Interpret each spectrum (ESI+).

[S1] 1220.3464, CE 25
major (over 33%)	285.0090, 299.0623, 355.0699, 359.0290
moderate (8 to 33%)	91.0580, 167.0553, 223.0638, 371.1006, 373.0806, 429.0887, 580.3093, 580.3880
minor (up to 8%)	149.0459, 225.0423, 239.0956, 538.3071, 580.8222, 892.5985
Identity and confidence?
Reads as siloxane background ion. RT 11.8 min.

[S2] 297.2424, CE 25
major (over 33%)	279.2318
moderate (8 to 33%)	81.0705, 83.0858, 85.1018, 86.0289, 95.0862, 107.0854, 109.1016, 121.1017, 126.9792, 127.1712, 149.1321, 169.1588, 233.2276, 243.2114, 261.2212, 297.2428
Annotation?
Composition C18H33O3+; not identified further. RT 11.8 min.
Peaks:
81.0705 C6H9+
83.0858 C6H11+
85.1018 C6H13+
95.0862 C7H11+
107.0854 C8H11+
109.1016 C8H13+
121.1017 C9H13+
169.1588 C11H21O+
233.2276 C17H29+ loss of CH2O2 + H2O
243.2114 C18H27+ loss of 3 H2O
297.2428 C18H33O3+ precursor

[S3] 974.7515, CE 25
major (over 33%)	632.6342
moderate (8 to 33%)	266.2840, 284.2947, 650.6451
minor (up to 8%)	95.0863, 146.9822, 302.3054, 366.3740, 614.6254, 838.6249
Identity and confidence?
Composition C54H104NO13+; not identified further. RT 11.8 min.

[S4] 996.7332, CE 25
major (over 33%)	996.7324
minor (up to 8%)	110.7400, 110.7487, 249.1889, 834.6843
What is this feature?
Composition C54H103NNaO13+; not identified further. Another ion of the same compound would help confirm this. RT 11.9 min.

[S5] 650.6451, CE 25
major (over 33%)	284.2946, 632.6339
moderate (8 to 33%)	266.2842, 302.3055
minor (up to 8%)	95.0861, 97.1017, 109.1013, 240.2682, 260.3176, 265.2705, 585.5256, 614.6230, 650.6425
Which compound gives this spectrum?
Composition C42H84NO3+; not identified further. RT 11.9 min.

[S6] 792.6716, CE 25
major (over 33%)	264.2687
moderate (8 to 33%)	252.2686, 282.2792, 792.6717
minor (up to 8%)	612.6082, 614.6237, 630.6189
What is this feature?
Composition C48H90NO7+; not identified further. RT 11.9 min.

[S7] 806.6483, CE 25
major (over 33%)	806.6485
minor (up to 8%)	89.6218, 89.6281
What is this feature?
Composition C46H89NNaO8+; not identified further. Another ion of the same compound would help confirm this. RT 11.9 min.

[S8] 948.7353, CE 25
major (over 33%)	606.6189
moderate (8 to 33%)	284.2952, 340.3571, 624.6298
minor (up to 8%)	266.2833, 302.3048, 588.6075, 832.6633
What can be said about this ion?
Composition C52H102NO13+; not identified further. RT 11.9 min.

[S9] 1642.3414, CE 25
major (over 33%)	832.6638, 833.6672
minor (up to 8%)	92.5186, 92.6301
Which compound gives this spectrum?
Ion formula probably C96H182N2NaO16+. Another ion of the same compound would help confirm this. Much of the strong signal is not assigned to this ion. RT 12.0 min.

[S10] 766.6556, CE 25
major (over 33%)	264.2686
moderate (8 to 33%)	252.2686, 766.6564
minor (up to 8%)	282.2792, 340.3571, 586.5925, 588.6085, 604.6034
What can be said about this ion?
Composition C46H88NO7+; not identified further. RT 12.0 min.

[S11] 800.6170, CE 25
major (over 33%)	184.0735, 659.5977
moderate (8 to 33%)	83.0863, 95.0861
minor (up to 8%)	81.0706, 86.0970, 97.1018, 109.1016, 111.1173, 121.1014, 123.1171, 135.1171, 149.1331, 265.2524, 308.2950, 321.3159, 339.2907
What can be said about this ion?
Composition C45H87NO8P+; not identified further. RT 12.0 min.

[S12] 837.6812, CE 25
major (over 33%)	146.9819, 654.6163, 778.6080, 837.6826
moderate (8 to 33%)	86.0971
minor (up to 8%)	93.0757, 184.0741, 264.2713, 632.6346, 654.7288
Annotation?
Composition C47H95N2NaO6P+; not identified further. RT 12.0 min.

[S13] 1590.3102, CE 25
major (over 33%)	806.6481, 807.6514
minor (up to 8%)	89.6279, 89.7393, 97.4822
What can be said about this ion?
Ion formula probably C92H178N2NaO16+. Another ion of the same compound would help confirm this. Much of the strong signal is not assigned to this ion. RT 12.0 min.

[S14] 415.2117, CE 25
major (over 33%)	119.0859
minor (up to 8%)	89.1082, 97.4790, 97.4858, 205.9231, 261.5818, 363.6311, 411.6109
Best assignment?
Ion formula probably C24H31O6+. RT 12.0 min.
Peaks:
119.0859 C9H11+
Chance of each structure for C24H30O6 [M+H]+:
Dimethyldibenzylidene sorbitol, Cc1ccc(C2OC3COC(c4ccc(C)c(C)c4)OC3C(C(O)CO)O2)cc1C: 0.30
CCc1ccc(C2OC3COC(c4ccc(CC)cc4)OC3C(C(O)CO)O2)cc1: 0.04
none of these: 0.66

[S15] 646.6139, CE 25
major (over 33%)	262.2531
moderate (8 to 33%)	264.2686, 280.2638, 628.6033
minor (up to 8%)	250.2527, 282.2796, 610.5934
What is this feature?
Composition C42H80NO3+; not identified further. RT 12.0 min.

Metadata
MS platform: Thermo Q Exactive Orbitrap
Run type: pooled QC
Method: positive ion mode
Run details: material: Renal cancer cells (RCC4); sample source: Renal cancer cells (RCC4) Factor Value[Ion; chromatography: Reversed phase; ACQUITY UPLC CSH C18 (150 x 2.1mm,1.7um)
Project: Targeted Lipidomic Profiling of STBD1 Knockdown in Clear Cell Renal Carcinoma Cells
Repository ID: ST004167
